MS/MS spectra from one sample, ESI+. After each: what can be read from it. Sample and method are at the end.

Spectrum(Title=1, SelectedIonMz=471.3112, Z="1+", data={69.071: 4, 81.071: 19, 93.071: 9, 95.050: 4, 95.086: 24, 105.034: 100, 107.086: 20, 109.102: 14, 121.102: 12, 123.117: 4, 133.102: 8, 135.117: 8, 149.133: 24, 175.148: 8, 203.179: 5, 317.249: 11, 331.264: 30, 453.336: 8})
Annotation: Formula candidates: C29H43O5+, score 0.88. Under C29H43O5+: peaks explained: 331.264 C22H35O2+, 149.133 C11H17+, 107.086 C8H11+, 105.034 C7H5O+, 95.086 C7H11+, 81.071 C6H9+. Retention 5.9 min.

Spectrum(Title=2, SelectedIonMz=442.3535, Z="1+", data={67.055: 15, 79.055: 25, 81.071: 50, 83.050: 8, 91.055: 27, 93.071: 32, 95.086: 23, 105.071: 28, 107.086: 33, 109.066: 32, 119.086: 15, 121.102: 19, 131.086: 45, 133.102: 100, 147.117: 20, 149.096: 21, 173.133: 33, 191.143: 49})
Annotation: Ion formula probably C25H48NO5+. Retention 6.2 min.

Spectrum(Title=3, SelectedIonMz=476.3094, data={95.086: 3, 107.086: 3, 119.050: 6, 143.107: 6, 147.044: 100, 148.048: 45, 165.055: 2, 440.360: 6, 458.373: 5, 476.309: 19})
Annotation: The ion is C28H43O6+. What was isolated is the M+1 isotope of that ion. Retention 5.2 min.

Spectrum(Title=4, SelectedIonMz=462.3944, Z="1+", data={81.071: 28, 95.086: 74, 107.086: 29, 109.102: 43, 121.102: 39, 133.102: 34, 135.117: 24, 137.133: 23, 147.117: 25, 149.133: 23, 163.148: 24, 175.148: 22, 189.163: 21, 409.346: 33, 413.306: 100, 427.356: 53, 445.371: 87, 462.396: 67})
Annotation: Likely formula C29H48O3 ([M+NH4]+, ion C29H52NO3+). Retention 6.6 min.

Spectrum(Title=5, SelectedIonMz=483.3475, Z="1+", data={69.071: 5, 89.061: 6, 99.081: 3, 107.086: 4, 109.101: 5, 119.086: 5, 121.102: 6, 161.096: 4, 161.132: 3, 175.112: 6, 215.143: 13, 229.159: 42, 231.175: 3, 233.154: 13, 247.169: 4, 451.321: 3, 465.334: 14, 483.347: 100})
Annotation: Small ions: 161.132 C12H17+, 121.102 C9H13+, 119.086 C9H11+, 109.101 C8H13+, 107.086 C8H11+, 99.081 C6H11O+, 89.061 C4H9O2+, 69.071 C5H9+. Retention 6.2 min.

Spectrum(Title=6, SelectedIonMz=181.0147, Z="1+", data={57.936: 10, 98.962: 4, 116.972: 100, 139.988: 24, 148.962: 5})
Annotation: Likely inorganic or metal-containing ion. Retention 5.7 min.

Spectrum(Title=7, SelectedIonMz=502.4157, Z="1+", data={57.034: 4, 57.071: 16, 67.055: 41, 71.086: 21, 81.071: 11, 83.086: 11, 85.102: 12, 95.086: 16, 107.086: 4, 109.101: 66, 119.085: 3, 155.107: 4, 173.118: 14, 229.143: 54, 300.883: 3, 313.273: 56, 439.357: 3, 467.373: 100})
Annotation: Small ions: 109.101 C8H13+, 95.086 C7H11+, 85.102 C6H13+, 83.086 C6H11+, 81.071 C6H9+, 71.086 C5H11+, 67.055 C5H7+, 57.071 C4H9+. Retention 6.9 min.

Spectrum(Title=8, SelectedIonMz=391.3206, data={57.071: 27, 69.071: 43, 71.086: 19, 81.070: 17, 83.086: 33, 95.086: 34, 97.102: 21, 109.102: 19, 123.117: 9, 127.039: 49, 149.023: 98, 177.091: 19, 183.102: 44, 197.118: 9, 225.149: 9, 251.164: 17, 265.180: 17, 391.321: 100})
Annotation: The ion is C25H43O3+. Retention 5.7 min.

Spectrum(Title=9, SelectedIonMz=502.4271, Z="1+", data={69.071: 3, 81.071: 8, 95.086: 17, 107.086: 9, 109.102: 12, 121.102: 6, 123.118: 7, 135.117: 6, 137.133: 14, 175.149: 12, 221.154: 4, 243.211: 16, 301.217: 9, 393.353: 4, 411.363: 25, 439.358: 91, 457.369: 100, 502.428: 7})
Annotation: Likely formula C32H52O3 ([M+NH4]+, ion C32H56NO3+). Retention 6.8 min.

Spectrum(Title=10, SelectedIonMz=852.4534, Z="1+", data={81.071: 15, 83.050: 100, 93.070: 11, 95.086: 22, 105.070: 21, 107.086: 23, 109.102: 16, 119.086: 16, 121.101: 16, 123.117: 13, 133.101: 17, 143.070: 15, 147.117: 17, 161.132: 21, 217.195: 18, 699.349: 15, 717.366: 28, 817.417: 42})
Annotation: Mass differences fit H2O + NH3 to 817.417. Small ions: 161.132 C12H17+, 147.117 C11H15+, 133.101 C10H13+, 109.102 C8H13+, 107.086 C8H11+, 105.070 C8H9+, 95.086 C7H11+, 83.050 C5H7O+. Retention 6.3 min.

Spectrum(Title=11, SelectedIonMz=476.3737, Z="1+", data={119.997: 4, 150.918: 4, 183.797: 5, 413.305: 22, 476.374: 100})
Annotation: Ion formula probably C29H50NO4+. Retention 6.0 min.

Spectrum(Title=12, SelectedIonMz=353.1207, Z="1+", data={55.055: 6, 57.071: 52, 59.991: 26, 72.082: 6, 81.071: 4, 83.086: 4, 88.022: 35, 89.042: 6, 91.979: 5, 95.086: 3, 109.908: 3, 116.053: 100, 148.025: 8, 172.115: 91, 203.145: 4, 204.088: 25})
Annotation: Small ions: 72.082 C4H10N+, 55.055 C4H7+. Retention 5.7 min.

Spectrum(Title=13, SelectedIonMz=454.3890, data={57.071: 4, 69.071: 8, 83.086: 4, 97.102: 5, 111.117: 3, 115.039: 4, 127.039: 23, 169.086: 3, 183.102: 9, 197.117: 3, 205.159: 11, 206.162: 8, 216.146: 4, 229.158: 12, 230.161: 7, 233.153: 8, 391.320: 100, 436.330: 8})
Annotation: Likely formula C27H48O4 ([M+NH4]+, ion C27H52NO4+). Retention 5.7 min.

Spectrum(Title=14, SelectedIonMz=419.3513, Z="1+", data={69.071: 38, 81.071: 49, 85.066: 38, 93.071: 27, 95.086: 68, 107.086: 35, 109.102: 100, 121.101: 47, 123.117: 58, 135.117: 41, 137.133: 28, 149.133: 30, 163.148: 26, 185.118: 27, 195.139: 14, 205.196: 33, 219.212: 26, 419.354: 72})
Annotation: The ion is C27H47O3+. This scan alone may not settle the call. Retention 6.1 min.

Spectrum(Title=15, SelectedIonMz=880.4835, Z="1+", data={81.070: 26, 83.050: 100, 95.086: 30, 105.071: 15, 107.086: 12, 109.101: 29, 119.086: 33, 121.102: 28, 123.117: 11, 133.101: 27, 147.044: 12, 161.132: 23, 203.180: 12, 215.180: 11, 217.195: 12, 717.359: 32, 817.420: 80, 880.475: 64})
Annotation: Small ions: 133.101 C10H13+, 121.102 C9H13+, 119.086 C9H11+, 109.101 C8H13+, 105.071 C8H9+, 95.086 C7H11+, 83.050 C5H7O+, 81.070 C6H9+. Retention 6.4 min.

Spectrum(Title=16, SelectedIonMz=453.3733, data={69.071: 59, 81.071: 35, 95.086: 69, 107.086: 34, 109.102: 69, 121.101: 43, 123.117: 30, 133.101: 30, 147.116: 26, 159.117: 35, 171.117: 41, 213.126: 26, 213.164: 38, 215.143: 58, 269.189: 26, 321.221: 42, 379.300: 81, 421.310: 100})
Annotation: Main product ions: 379.300 C27H39O+, 95.086 C7H11+. Ion formula probably C31H49O2+. Retention 5.9 min.

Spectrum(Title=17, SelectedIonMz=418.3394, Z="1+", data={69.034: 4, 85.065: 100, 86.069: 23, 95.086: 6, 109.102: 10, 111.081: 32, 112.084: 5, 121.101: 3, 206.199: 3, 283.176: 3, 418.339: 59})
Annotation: The ion is C27H45O3+. What was isolated is the M+1 isotope of that ion. Retention 5.6 min.

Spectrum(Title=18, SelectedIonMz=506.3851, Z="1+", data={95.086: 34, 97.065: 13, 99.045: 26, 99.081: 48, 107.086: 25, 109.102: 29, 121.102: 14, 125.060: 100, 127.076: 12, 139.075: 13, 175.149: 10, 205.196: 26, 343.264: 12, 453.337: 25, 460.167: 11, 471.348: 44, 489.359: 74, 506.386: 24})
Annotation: Ion formula probably C30H52NO5+. Retention 5.3 min.

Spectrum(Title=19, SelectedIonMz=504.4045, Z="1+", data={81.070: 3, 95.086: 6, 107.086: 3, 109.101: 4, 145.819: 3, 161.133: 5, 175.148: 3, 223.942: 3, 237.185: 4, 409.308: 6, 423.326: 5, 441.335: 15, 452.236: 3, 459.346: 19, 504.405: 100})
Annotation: Ion formula probably C31H54NO4+. Another ion of the same compound would help confirm this. Retention 6.5 min.

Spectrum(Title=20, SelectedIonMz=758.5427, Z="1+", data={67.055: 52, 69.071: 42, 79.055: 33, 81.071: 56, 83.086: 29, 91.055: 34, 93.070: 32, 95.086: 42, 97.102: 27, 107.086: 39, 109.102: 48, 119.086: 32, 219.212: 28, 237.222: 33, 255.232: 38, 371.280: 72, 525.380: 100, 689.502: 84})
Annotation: Formula candidates: C41H76NO11+, score 0.30. Small ions: 119.086 C9H11+, 109.102 C8H13+, 107.086 C8H11+, 95.086 C7H11+, 91.055 C7H7+, 81.071 C6H9+, 79.055 C6H7+, 69.071 C5H9+. Often a marker: 91.055 (benzyl or tropylium); isomers are possible. Retention 6.6 min.

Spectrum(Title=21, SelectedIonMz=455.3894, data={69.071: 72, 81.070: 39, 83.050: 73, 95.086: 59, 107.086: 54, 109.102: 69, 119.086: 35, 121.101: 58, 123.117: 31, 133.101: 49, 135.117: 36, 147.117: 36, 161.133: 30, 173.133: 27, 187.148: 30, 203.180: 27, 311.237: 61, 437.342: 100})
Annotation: Ion formula probably C31H51O2+. Retention 6.1 min.

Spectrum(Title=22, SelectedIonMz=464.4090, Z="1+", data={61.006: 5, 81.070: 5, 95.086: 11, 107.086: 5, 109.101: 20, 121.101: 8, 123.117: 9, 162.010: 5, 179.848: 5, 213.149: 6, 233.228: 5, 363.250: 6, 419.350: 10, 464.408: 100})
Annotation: Small ions: 123.117 C9H15+, 109.101 C8H13+, 107.086 C8H11+, 95.086 C7H11+, 81.070 C6H9+. Retention 6.1 min.

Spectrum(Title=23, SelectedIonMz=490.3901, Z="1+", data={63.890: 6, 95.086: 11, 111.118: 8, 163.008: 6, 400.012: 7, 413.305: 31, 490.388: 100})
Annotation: Formula candidates: C30H52NO4+, score 0.39. Small ions: 111.118 C8H15+, 95.086 C7H11+. Retention 6.6 min.

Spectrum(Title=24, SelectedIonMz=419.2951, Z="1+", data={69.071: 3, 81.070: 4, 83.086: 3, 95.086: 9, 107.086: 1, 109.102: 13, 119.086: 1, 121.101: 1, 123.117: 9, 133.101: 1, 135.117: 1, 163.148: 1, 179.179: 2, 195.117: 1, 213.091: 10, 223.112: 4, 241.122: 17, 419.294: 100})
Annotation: Ion formula probably C29H39O2+. Retention 6.2 min.

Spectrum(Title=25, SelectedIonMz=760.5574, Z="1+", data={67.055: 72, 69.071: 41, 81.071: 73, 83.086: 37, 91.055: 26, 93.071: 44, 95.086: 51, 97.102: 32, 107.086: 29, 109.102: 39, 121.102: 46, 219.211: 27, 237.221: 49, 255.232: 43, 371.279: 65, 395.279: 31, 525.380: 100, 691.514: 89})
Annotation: Small ions: 121.102 C9H13+, 109.102 C8H13+, 95.086 C7H11+, 93.071 C7H9+, 83.086 C6H11+, 81.071 C6H9+, 69.071 C5H9+, 67.055 C5H7+. Retention 6.7 min.

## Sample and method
Source: Astrotrichilia valiandra
Acquired on: Q Exactive
Method: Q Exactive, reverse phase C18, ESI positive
Material: leaves
Extract: ethyl acetate (100%)
Study: sdiv ecometabolomics toydataset
MassIVE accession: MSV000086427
